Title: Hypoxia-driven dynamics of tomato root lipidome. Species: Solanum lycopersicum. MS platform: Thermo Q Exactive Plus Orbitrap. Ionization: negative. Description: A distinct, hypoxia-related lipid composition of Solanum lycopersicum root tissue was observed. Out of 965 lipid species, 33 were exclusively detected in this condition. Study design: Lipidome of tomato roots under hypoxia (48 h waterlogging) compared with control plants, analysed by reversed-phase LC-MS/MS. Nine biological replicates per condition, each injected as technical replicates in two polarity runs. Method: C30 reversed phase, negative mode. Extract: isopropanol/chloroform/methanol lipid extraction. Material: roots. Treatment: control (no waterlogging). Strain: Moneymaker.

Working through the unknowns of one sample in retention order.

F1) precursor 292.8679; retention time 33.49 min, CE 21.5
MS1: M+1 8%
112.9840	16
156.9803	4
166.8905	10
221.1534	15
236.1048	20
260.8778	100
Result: Likely inorganic or metal-containing ion.

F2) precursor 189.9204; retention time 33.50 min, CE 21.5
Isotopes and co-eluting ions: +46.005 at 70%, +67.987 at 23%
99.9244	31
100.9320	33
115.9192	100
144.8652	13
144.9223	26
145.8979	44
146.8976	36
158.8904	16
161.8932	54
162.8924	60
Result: Likely inorganic or metal-containing ion.

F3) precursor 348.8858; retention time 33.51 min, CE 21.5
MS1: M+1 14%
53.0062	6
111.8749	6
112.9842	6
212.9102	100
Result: Likely inorganic or metal-containing ion.

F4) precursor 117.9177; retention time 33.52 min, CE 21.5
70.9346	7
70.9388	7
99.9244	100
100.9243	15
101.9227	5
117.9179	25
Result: Likely inorganic or metal-containing ion. A better scan would help confirm this. The spectrum may be mixed.

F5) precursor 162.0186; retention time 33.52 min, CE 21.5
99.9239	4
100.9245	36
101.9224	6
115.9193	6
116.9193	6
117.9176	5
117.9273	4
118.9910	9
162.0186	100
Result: Likely inorganic or metal-containing ion. The spectrum may be mixed.

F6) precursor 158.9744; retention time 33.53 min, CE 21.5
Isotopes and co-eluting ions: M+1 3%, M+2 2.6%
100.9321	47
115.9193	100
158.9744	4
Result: Likely inorganic or metal-containing ion.

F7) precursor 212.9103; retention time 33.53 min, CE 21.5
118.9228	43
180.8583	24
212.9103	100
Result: Likely inorganic or metal-containing ion.

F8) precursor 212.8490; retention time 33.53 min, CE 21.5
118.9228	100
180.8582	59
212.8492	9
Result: Likely inorganic or metal-containing ion. The spectrum may be mixed.

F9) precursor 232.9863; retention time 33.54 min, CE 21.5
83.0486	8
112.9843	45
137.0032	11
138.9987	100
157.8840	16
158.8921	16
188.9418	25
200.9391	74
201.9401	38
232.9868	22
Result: Likely inorganic or metal-containing ion. The spectrum may be mixed.

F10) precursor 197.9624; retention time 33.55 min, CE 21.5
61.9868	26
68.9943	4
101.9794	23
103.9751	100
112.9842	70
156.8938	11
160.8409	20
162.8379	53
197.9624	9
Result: Likely inorganic or metal-containing ion. The spectrum may be mixed.

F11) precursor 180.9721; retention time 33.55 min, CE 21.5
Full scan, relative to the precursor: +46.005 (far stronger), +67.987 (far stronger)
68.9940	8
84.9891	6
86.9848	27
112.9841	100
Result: Likely inorganic or metal-containing ion.

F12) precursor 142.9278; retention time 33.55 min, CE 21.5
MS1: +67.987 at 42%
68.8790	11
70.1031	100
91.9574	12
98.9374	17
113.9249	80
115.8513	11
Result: Likely inorganic or metal-containing ion. A better scan would help confirm this.

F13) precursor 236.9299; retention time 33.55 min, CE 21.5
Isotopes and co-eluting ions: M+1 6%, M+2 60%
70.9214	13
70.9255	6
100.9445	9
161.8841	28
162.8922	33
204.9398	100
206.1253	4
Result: Likely inorganic or metal-containing ion.

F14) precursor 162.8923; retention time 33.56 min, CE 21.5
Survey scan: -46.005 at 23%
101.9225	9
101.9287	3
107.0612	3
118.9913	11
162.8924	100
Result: Likely inorganic or metal-containing ion. A better scan would help confirm this.

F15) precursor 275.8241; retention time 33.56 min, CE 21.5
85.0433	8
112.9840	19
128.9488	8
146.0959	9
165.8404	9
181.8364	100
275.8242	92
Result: Likely inorganic or metal-containing ion.

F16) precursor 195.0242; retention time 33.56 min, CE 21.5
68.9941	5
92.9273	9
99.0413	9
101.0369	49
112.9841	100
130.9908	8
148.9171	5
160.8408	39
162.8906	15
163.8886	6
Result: Likely inorganic or metal-containing ion.

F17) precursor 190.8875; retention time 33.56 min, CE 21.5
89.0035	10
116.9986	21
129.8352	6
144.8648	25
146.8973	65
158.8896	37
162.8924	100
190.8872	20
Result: Likely inorganic or metal-containing ion. The spectrum may be mixed.

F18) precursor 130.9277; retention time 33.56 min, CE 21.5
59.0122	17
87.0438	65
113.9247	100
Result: Likely inorganic or metal-containing ion. A better scan would help confirm this. The spectrum may be mixed.

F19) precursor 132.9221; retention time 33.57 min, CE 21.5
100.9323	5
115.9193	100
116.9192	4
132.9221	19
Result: Likely inorganic or metal-containing ion. A better scan would help confirm this.

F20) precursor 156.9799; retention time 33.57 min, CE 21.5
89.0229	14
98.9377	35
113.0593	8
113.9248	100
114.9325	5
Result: Likely inorganic or metal-containing ion.

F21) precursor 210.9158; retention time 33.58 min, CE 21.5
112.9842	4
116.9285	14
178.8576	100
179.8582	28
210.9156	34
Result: Likely inorganic or metal-containing ion. The spectrum may be mixed.

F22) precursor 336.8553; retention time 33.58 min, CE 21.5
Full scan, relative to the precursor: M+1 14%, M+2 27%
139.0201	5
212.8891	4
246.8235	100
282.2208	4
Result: Likely inorganic or metal-containing ion.

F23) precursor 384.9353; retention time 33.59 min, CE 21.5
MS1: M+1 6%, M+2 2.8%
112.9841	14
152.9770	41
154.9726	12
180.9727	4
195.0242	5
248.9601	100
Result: Likely inorganic or metal-containing ion.

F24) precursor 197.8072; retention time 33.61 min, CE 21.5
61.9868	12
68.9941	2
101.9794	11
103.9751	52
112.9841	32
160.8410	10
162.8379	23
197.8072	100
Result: Likely inorganic or metal-containing ion. The spectrum may be mixed.

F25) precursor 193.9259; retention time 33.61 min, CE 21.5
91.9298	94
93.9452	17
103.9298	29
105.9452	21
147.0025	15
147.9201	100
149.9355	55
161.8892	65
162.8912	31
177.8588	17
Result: Likely inorganic or metal-containing ion. The spectrum may be mixed.

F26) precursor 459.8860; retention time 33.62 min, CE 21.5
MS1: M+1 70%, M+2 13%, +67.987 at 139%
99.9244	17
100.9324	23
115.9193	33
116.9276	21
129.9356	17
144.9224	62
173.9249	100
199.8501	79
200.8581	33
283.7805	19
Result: Likely inorganic or metal-containing ion.

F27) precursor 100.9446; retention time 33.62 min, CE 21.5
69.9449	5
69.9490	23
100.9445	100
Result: Likely inorganic or metal-containing ion. A better scan would help confirm this. The spectrum may be mixed.

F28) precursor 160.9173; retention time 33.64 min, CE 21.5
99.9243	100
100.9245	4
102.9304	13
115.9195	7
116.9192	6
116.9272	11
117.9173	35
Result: Likely inorganic or metal-containing ion. The spectrum may be mixed.

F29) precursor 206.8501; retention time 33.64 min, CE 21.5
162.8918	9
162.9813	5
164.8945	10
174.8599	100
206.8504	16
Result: Likely inorganic or metal-containing ion.

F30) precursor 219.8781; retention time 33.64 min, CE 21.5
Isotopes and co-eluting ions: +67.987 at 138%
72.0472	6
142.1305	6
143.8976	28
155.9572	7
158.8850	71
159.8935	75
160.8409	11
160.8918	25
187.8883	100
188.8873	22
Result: Likely inorganic or metal-containing ion.
